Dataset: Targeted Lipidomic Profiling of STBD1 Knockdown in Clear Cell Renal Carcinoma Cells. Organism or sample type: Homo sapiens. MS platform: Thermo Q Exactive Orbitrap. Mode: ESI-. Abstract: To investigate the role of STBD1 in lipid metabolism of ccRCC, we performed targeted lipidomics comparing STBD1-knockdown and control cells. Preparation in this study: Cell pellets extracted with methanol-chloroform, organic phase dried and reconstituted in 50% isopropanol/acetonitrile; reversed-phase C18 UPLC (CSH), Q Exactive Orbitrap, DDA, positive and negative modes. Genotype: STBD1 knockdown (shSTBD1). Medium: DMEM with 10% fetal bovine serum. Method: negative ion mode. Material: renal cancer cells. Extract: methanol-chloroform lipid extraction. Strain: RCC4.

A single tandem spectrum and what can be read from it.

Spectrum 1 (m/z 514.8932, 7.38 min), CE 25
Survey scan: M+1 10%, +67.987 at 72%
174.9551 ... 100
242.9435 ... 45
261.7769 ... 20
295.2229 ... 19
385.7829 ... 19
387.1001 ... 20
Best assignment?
Likely inorganic or metal-containing ion. (p = 0.80)
